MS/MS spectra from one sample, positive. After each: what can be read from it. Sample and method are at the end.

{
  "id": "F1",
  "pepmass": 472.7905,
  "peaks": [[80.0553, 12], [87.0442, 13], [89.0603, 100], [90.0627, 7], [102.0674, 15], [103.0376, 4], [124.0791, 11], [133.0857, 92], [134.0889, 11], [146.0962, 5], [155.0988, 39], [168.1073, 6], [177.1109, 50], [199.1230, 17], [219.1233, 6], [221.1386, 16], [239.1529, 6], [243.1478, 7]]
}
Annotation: By mass alone: 146.0962 C10H12N+, 89.0603 C4H9O2+, 87.0442 C4H7O2+. Retention 3.5 min.

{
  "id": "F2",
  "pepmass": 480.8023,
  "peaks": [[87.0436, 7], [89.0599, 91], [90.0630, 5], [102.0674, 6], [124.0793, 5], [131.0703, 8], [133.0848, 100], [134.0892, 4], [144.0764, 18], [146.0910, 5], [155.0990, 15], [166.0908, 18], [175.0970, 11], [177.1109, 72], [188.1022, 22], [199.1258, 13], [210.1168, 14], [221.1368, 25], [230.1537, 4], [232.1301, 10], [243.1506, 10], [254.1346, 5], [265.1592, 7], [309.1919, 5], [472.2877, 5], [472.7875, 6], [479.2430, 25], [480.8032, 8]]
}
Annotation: By mass alone: 131.0703 C6H11O3+, 89.0599 C4H9O2+, 87.0436 C4H7O2+. Retention 3.5 min.

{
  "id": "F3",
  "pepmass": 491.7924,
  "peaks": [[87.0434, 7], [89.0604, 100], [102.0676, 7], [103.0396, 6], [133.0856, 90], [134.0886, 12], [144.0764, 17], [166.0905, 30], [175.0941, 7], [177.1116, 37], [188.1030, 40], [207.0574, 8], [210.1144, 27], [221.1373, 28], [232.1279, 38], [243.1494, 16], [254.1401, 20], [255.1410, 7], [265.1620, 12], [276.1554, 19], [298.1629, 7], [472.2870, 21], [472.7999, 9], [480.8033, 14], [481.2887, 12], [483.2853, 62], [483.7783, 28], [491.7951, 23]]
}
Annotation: By mass alone: 103.0396 C4H7O3+, 89.0604 C4H9O2+, 87.0434 C4H7O2+. Retention 3.5 min.

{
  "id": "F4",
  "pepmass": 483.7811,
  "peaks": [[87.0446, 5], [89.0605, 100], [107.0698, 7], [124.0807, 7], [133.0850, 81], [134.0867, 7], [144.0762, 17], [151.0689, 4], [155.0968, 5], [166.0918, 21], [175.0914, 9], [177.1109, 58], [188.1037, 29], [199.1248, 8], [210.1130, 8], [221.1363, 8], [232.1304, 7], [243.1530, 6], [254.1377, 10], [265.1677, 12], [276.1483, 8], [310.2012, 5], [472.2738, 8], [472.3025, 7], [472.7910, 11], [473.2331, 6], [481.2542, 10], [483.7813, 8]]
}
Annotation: By mass alone: 144.0762 C5H10N3O2+, 107.0698 C4H11O3+, 89.0605 C4H9O2+, 87.0446 C4H7O2+. Retention 3.5 min.

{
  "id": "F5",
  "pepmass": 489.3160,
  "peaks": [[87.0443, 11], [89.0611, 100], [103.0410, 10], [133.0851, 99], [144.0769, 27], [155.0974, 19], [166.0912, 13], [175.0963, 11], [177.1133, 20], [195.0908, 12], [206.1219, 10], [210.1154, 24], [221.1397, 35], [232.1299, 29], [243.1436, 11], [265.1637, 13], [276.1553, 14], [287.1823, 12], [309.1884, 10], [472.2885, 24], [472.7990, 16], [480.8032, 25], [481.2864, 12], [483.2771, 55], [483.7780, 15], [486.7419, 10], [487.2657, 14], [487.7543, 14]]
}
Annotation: Neutral losses: NH3 to 472.2885. By mass alone: 87.0443 C4H7O2+. Retention 3.5 min.

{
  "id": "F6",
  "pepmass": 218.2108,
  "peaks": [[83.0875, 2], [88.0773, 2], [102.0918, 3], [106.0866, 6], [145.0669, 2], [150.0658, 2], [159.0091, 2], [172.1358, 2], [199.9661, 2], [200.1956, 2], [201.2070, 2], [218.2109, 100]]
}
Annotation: Tentative composition C12H28NO2+. Retention 3.5 min.

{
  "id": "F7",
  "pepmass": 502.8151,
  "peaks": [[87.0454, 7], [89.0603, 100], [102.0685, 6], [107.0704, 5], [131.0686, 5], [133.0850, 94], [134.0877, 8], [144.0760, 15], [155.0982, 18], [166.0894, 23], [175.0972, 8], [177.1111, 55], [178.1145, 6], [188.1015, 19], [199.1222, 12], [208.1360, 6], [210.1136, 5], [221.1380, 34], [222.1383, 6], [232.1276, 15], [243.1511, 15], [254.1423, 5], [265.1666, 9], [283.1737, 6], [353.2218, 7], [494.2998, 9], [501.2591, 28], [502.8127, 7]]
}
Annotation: By mass alone: 144.0760 C5H10N3O2+, 89.0603 C4H9O2+. Retention 3.6 min.

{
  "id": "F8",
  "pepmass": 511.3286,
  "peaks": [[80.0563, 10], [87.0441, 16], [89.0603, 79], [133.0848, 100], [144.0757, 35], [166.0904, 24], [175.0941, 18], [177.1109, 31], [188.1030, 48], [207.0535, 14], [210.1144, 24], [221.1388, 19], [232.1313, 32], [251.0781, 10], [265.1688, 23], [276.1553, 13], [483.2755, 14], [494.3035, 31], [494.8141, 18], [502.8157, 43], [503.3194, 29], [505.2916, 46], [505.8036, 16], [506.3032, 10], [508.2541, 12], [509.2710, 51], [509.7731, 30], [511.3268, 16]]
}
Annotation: Tentative composition C28H47O8+. A better scan would help confirm this. Much of the strong signal is not assigned to this ion. Retention 3.6 min.

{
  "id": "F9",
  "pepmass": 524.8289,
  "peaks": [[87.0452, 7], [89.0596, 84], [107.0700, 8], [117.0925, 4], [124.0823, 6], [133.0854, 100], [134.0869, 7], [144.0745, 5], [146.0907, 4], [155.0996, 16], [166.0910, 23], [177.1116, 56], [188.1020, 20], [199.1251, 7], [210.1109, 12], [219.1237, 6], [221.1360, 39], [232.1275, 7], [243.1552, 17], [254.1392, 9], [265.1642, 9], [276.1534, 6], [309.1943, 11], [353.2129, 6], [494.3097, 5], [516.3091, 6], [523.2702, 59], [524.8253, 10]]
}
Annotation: By mass alone: 107.0700 C4H11O3+, 89.0596 C4H9O2+. Retention 3.6 min.

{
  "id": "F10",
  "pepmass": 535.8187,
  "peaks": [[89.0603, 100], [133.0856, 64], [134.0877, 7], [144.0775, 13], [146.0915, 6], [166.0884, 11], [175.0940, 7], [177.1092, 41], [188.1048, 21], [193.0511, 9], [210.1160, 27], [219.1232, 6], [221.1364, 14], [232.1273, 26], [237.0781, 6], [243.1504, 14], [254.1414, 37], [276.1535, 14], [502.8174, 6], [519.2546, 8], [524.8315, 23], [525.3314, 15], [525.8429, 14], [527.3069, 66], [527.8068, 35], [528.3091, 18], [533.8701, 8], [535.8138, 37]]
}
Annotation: By mass alone: 146.0915 C5H12N3O2+, 89.0603 C4H9O2+. Retention 3.6 min.

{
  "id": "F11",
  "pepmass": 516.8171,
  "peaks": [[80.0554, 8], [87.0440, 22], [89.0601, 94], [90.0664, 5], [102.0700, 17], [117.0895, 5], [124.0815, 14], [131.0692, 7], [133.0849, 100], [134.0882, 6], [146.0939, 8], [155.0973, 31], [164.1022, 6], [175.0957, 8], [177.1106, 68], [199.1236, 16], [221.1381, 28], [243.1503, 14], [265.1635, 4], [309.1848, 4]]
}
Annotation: By mass alone: 89.0601 C4H9O2+, 87.0440 C4H7O2+. Retention 3.6 min.

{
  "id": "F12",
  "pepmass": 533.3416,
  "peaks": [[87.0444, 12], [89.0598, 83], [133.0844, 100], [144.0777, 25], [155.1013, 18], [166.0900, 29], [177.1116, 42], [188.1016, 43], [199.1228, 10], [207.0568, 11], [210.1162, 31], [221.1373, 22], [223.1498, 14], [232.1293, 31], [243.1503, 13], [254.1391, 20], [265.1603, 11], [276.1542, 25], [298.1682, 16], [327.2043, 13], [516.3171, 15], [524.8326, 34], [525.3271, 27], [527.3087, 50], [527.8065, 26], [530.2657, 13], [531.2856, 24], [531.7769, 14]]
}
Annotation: By mass alone: 89.0598 C4H9O2+, 87.0444 C4H7O2+. Retention 3.6 min.

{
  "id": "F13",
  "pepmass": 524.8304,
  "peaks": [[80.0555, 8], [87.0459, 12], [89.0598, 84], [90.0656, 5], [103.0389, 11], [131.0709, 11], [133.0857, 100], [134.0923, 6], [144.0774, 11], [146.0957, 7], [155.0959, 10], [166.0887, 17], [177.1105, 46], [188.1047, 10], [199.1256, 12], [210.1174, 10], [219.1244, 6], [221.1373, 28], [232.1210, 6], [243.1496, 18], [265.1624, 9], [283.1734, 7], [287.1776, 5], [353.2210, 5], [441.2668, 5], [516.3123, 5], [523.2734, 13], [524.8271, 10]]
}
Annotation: By mass alone: 146.0957 C10H12N+, 131.0709 C6H11O3+, 103.0389 C4H7O3+, 89.0598 C4H9O2+. Retention 3.6 min.

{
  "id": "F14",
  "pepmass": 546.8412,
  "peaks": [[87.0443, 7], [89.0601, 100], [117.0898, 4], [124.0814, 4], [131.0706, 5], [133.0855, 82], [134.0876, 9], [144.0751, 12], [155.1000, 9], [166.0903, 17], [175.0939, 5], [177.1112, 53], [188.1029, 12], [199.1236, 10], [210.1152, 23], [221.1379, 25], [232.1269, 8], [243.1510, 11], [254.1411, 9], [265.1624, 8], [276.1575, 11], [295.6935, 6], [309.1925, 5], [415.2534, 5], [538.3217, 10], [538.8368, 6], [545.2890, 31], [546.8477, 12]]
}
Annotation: By mass alone: 89.0601 C4H9O2+, 87.0443 C4H7O2+. Retention 3.6 min.

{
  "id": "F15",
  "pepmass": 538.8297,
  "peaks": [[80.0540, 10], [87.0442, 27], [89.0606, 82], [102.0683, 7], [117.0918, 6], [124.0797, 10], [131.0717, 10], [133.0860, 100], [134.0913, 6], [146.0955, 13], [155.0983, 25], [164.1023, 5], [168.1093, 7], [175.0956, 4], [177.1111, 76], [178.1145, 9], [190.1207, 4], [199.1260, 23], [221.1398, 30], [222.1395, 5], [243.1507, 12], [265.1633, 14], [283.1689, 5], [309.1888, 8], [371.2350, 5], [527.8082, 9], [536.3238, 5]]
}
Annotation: By mass alone: 146.0955 C10H12N+, 87.0442 C4H7O2+. Retention 3.6 min.

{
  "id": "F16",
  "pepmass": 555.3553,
  "peaks": [[89.0600, 70, "C4H9O2+"], [124.0827, 9], [133.0854, 100], [144.0773, 7], [166.0890, 9], [177.1124, 35], [178.1134, 7], [188.1017, 16], [207.0632, 6], [210.1141, 17], [221.1333, 18, "C17H17+"], [232.1292, 17], [243.1490, 10], [251.0824, 8], [254.1436, 22], [265.1633, 6, "C12H25O6+"], [295.6850, 6], [296.1921, 8], [298.1696, 12, "C23H22+•"], [538.3353, 8], [538.8334, 11], [546.8423, 44], [547.3461, 28], [549.3188, 53], [549.8214, 19], [550.3210, 10], [553.2632, 9], [553.2997, 14]]
}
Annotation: Tentative composition C30H51O9+. A better scan would help confirm this. (p = 0.74). Retention 3.6 min.

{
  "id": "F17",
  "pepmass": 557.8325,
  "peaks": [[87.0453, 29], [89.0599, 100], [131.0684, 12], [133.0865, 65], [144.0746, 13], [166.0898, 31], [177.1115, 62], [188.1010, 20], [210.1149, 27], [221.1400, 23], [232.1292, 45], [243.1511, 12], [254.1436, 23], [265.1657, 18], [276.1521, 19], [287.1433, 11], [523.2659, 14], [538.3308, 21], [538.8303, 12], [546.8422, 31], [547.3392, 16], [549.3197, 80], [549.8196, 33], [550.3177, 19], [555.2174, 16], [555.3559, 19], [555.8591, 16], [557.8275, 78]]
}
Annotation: By mass alone: 89.0599 C4H9O2+. Retention 3.6 min.

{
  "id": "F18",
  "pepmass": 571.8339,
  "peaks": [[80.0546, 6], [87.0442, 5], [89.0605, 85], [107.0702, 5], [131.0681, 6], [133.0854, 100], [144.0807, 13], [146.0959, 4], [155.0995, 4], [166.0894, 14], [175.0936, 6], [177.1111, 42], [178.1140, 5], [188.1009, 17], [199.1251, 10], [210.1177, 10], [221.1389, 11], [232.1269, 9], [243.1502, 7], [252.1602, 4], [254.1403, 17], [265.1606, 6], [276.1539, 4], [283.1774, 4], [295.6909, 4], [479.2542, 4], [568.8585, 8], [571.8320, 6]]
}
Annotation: By mass alone: 144.0807 C10H10N+, 107.0702 C4H11O3+, 89.0605 C4H9O2+, 87.0442 C4H7O2+. Retention 3.7 min.

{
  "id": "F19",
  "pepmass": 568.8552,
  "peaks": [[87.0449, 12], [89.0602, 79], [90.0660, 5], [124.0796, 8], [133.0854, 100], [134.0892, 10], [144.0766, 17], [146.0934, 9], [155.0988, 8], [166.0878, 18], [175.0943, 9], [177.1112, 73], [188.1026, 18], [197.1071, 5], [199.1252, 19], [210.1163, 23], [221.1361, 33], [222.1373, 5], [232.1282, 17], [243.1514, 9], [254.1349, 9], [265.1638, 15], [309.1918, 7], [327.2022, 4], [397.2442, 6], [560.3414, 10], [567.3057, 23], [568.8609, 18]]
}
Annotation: By mass alone: 89.0602 C4H9O2+, 87.0449 C4H7O2+. Retention 3.7 min.

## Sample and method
Organism: Homo sapiens
Acquired on: maXis
Study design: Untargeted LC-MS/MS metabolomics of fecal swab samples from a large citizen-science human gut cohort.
Material: feces
Extract: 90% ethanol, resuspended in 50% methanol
Data set: AmericanGut3K dataset
Repository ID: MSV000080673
